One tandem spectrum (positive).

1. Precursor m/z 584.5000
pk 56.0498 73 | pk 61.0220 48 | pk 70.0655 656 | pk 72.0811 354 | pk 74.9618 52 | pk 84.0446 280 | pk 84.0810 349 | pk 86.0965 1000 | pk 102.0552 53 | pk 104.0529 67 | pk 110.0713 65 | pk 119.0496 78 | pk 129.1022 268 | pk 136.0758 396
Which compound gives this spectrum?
Fragments with one fitting formula: 136.0758 C8H10NO+, 129.1022 C6H13N2O+, 110.0713 C5H8N3+, 102.0552 C4H8NO2+, 86.0965 C5H12N+, 84.0810 C5H10N+, 84.0446 C4H6NO+, 72.0811 C4H10N+, 70.0655 C4H8N+, 56.0498 C3H6N+. Possible markers: 136.0758 (tyrosine immonium), 86.0965 (leucine or isoleucine immonium), 84.0810 (lysine or pipecolate immonium). Formula candidates: C33H66N3O5+, score 0.19. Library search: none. Retention 256 s.

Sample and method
Species: Mus musculus
MS platform: Q Exactive
Preparation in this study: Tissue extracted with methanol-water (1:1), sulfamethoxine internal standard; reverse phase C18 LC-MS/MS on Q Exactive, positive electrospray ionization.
Sample metadata: material: uterine cervix; extract: methanol-water (1:1); method: C18 reverse phase, positive ESI, Q Exactive; sex: female
Project: ABX 3D Mouse Plates 17-21
Accession: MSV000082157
